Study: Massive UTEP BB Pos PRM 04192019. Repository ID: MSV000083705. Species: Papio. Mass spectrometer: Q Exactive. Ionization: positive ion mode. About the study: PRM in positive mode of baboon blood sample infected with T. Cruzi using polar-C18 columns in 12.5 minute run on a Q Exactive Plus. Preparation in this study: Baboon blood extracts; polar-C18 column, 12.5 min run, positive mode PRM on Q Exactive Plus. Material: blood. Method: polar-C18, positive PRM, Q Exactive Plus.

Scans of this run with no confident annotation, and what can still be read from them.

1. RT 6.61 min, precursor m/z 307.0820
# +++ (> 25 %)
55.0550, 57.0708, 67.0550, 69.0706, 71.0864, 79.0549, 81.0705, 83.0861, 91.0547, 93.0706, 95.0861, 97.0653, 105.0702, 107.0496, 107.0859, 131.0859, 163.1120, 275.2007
Low-mass fragments fit 131.0859 C10H11+, 107.0859 C8H11+, 105.0702 C8H9+, 95.0861 C7H11+, 93.0706 C7H9+, 91.0547 C7H7+, 83.0861 C6H11+, 81.0705 C6H9+, 79.0549 C6H7+, 71.0864 C5H11+, 69.0706 C5H9+, 67.0550 C5H7+, 57.0708 C4H9+, 55.0550 C4H7+. Often a marker: 91.0547 (benzyl or tropylium); isomers are possible.

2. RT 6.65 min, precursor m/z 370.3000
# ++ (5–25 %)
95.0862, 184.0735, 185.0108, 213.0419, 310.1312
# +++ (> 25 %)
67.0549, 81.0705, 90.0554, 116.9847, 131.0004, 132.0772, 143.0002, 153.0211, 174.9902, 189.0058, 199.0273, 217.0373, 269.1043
Low-mass fragments fit 95.0862 C7H11+, 90.0554 C3H8NO2+, 81.0705 C6H9+, 67.0549 C5H7+.

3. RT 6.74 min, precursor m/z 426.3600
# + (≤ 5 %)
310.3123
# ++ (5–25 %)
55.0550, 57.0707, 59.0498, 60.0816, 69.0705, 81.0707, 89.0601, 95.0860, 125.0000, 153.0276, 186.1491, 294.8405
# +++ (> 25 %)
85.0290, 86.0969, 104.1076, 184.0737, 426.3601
Low-mass fragments fit 104.1076 C5H14NO+, 95.0860 C7H11+, 89.0601 C4H9O2+, 86.0969 C5H12N+, 85.0290 C4H5O2+, 81.0707 C6H9+, 69.0705 C5H9+, 60.0816 C3H10N+, 59.0498 C3H7O+, 57.0707 C4H9+, 55.0550 C4H7+. Often a marker: 104.1076 (choline), 85.0290 (the acylcarnitine marker); isomers are possible.

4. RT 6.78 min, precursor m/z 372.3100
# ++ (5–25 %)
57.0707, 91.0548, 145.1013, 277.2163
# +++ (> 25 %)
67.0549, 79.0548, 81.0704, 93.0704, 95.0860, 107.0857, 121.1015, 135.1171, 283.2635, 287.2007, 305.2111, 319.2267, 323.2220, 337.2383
Ion C21H42NO4+, likely [M+NH4]+ of C21H38O4; structure open. Confidence 0.75.
Assigned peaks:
57.0707 C4H9+
67.0549 C5H7+
79.0548 C6H7+
81.0704 C6H9+
91.0548 C7H7+
93.0704 C7H9+
95.0860 C7H11+
107.0857 C8H11+
121.1015 C9H13+
135.1171 C10H15+
145.1013 C11H13+
277.2163 C18H29O2+ loss of C3H13NO2
283.2635 C18H35O2+ loss of C3H7NO2

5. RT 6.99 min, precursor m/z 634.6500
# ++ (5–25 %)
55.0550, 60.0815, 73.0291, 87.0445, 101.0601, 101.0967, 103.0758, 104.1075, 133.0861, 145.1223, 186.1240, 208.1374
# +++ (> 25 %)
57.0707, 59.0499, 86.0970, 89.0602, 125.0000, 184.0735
Low-mass fragments fit 104.1075 C5H14NO+, 89.0602 C4H9O2+, 87.0445 C4H7O2+, 86.0970 C5H12N+, 73.0291 C3H5O2+, 60.0815 C3H10N+, 59.0499 C3H7O+, 57.0707 C4H9+, 55.0550 C4H7+. Often a marker: 89.0602 (polyethylene glycol unit); isomers are possible.

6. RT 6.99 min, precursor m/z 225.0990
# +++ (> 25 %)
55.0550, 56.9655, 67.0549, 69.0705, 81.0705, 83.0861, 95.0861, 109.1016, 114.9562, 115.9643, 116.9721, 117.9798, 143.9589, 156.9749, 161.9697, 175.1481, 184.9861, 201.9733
Likely inorganic or metal-containing ion. A better scan would help confirm this. Confidence 0.78.

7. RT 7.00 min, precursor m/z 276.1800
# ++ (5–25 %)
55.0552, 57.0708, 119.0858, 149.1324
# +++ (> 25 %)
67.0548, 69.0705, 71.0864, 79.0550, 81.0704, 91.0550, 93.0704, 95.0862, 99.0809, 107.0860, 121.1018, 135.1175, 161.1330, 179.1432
Tentative composition C13H26NO5+. Confidence 0.81.
Assigned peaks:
55.0552 C4H7+
57.0708 C4H9+
67.0548 C5H7+
69.0705 C5H9+
71.0864 C5H11+
79.0550 C6H7+ loss of C7H19NO5
81.0704 C6H9+ loss of C7H17NO5
91.0550 C7H7+ loss of C6H19NO5
93.0704 C7H9+ loss of C6H17NO5
95.0862 C7H11+ loss of C6H15NO5
99.0809 C6H11O+ loss of C7H15NO4
107.0860 C8H11+ loss of C5H15NO5
119.0858 C9H11+ loss of C4H15NO5
121.1018 C9H13+ loss of C4H13NO5
135.1175 C10H15+ loss of C3H11NO5
149.1324 C11H17+ loss of C2H9NO5
161.1330 C12H17+ loss of CH9NO5
179.1432 C12H19O+ loss of CH7NO4

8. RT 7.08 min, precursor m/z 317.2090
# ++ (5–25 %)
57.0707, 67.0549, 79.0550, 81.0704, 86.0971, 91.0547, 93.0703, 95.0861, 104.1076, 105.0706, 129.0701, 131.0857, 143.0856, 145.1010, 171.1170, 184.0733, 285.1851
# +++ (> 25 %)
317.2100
Losses from the precursor: CH4O to 285.1851. Low-mass fragments fit 131.0857 C10H11+, 129.0701 C10H9+, 105.0706 C8H9+, 104.1076 C5H14NO+, 95.0861 C7H11+, 93.0703 C7H9+, 91.0547 C7H7+, 86.0971 C5H12N+, 81.0704 C6H9+, 79.0550 C6H7+, 67.0549 C5H7+, 57.0707 C4H9+. Often a marker: 104.1076 (choline), 91.0547 (benzyl or tropylium); isomers are possible.

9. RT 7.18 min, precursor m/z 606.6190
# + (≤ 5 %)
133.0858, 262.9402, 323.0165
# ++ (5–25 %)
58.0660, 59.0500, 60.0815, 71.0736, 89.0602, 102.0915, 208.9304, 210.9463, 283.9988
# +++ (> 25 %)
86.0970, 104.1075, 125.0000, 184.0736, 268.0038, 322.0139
Low-mass fragments fit 104.1075 C5H14NO+, 89.0602 C4H9O2+, 86.0970 C5H12N+, 60.0815 C3H10N+, 59.0500 C3H7O+, 58.0660 C3H8N+. Often a marker: 104.1075 (choline), 89.0602 (polyethylene glycol unit); isomers are possible.

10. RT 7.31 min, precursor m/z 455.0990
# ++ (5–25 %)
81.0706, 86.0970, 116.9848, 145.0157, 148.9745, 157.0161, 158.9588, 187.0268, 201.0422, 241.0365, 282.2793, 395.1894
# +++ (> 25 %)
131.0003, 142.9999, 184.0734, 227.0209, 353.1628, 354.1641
Low-mass fragments fit 86.0970 C5H12N+, 81.0706 C6H9+.

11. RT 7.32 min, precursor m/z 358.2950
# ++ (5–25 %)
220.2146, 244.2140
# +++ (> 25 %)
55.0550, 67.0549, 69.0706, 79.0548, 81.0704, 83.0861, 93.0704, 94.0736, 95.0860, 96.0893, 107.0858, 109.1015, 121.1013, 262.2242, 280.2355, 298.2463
The ion is C20H40NO4+. A better scan would help confirm this. Confidence 0.92.
Assigned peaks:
55.0550 C4H7+
67.0549 C5H7+
69.0706 C5H9+
79.0548 C6H7+
81.0704 C6H9+
83.0861 C6H11+
93.0704 C7H9+
95.0860 C7H11+
107.0858 C8H11+
109.1015 C8H13+
121.1013 C9H13+

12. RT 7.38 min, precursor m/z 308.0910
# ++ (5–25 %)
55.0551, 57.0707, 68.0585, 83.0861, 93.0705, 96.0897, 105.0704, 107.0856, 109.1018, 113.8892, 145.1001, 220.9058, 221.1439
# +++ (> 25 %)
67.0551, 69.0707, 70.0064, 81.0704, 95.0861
Formula candidates: C18H14NO4+ 0.62; C10H18N3O6S+ 0.19. Under C18H14NO4+: peaks explained: 105.0704 C8H9+, 67.0551 C5H7+, 55.0551 C4H7+. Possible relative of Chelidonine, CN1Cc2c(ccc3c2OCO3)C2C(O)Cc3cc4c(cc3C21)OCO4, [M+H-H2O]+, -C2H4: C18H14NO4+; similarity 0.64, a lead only.

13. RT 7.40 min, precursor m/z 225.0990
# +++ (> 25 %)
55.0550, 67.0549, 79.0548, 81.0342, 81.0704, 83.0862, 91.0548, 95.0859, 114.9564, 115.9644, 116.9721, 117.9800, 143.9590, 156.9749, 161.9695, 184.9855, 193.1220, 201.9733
Likely inorganic or metal-containing ion. A better scan would help confirm this. Confidence 0.78.

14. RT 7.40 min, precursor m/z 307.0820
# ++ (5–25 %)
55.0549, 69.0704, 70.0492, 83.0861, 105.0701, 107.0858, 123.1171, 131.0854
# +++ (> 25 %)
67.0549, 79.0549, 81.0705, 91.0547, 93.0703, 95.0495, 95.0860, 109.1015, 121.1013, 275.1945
Formula candidates: C15H15O7+ 0.51. Under C15H15O7+: fragment formulas: 131.0854 C10H11+, 107.0858 C8H11+, 105.0701 C8H9+, 95.0860 C7H11+, 95.0495 C6H7O+, 93.0703 C7H9+, 91.0547 C7H7+, 81.0705 C6H9+, 79.0549 C6H7+, 69.0704 C5H9+, 67.0549 C5H7+, 55.0549 C4H7+.

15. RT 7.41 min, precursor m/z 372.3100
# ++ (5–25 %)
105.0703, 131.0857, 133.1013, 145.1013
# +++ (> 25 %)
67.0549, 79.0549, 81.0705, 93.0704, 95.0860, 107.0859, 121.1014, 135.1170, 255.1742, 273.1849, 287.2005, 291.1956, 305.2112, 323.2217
Tentative composition C21H42NO4+. A better scan would help confirm this. Confidence 0.86.
Assigned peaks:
67.0549 C5H7+
79.0549 C6H7+
81.0705 C6H9+
93.0704 C7H9+
95.0860 C7H11+
105.0703 C8H9+
107.0859 C8H11+
121.1014 C9H13+
131.0857 C10H11+
133.1013 C10H13+
135.1170 C10H15+
145.1013 C11H13+

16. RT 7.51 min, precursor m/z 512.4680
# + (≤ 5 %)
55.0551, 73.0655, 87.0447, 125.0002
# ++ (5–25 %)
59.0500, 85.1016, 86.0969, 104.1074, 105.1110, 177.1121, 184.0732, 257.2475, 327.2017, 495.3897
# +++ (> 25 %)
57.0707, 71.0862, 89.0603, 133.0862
Tentative composition C31H62NO4+. The call may need more than this one scan. Confidence 0.56.
Assigned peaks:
57.0707 C4H9+
59.0500 C3H7O+
71.0862 C5H11+
85.1016 C6H13+
86.0969 C5H12N+
104.1074 C5H14NO+
257.2475 C16H33O2+

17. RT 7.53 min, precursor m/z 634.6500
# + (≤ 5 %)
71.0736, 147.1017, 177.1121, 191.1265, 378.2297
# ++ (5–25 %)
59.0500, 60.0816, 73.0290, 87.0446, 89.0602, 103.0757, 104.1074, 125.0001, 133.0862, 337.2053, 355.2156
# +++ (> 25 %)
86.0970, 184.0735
Low-mass fragments fit 104.1074 C5H14NO+, 89.0602 C4H9O2+, 87.0446 C4H7O2+, 86.0970 C5H12N+, 73.0290 C3H5O2+, 60.0816 C3H10N+, 59.0500 C3H7O+. Often a marker: 89.0602 (polyethylene glycol unit); isomers are possible.

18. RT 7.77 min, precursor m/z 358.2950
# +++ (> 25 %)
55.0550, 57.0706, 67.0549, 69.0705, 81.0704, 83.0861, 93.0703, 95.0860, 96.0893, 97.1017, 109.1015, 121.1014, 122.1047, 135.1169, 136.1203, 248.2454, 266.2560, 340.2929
Tentative composition C20H40NO4+. A better scan would help confirm this. Confidence 0.75.
Assigned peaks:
55.0550 C4H7+
57.0706 C4H9+
67.0549 C5H7+
69.0705 C5H9+
81.0704 C6H9+
83.0861 C6H11+
93.0703 C7H9+
95.0860 C7H11+
97.1017 C7H13+
109.1015 C8H13+
121.1014 C9H13+
135.1169 C10H15+

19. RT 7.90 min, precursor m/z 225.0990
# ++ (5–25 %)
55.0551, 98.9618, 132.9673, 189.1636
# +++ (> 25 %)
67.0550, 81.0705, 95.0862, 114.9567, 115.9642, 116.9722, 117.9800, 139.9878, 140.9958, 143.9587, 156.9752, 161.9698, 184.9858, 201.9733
Likely inorganic or metal-containing ion. A better scan would help confirm this. Confidence 0.78.

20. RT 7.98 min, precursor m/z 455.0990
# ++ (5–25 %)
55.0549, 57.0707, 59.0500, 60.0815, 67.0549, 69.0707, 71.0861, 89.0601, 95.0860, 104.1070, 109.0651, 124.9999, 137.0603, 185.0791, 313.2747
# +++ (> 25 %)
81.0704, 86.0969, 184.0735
Low-mass fragments fit 104.1070 C5H14NO+, 95.0860 C7H11+, 89.0601 C4H9O2+, 86.0969 C5H12N+, 81.0704 C6H9+, 71.0861 C5H11+, 69.0707 C5H9+, 67.0549 C5H7+, 60.0815 C3H10N+, 59.0500 C3H7O+, 57.0707 C4H9+, 55.0549 C4H7+.

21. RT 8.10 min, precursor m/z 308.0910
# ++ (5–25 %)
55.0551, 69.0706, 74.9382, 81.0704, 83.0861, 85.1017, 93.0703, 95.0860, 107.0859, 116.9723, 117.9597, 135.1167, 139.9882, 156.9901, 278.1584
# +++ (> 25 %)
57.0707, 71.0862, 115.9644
Low-mass fragments fit 107.0859 C8H11+, 95.0860 C7H11+, 93.0703 C7H9+, 85.1017 C6H13+, 83.0861 C6H11+, 81.0704 C6H9+, 71.0862 C5H11+, 69.0706 C5H9+, 57.0707 C4H9+, 55.0551 C4H7+.

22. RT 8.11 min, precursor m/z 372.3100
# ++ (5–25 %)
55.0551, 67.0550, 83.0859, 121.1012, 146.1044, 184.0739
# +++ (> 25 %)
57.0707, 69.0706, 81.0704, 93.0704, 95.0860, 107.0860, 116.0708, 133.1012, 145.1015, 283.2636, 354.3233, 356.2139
Tentative composition C21H42NO4+. Confidence 0.78.
Assigned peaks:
55.0551 C4H7+
57.0707 C4H9+
67.0550 C5H7+
69.0706 C5H9+
81.0704 C6H9+
83.0859 C6H11+
93.0704 C7H9+
95.0860 C7H11+
107.0860 C8H11+
121.1012 C9H13+
133.1012 C10H13+
145.1015 C11H13+
283.2636 C18H35O2+ loss of C3H7NO2

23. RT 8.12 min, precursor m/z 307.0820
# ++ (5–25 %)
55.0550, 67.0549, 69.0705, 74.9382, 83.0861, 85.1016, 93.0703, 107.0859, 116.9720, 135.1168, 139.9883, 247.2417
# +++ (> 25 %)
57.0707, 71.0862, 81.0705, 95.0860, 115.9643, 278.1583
Low-mass fragments fit 107.0859 C8H11+, 95.0860 C7H11+, 93.0703 C7H9+, 85.1016 C6H13+, 83.0861 C6H11+, 81.0705 C6H9+, 71.0862 C5H11+, 69.0705 C5H9+, 67.0549 C5H7+, 57.0707 C4H9+, 55.0550 C4H7+.

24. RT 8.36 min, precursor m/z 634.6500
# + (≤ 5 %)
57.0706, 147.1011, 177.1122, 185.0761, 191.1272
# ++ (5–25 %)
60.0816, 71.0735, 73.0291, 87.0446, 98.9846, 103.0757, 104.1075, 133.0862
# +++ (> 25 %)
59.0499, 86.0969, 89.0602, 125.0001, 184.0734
Low-mass fragments fit 104.1075 C5H14NO+, 89.0602 C4H9O2+, 87.0446 C4H7O2+, 86.0969 C5H12N+, 73.0291 C3H5O2+, 60.0816 C3H10N+, 59.0499 C3H7O+. Often a marker: 89.0602 (polyethylene glycol unit); isomers are possible.

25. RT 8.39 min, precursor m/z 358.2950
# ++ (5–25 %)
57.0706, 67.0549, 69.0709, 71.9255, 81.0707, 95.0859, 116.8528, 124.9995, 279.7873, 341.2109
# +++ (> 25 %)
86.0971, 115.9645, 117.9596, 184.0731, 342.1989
Low-mass fragments fit 95.0859 C7H11+, 86.0971 C5H12N+, 81.0707 C6H9+, 69.0709 C5H9+, 67.0549 C5H7+, 57.0706 C4H9+.
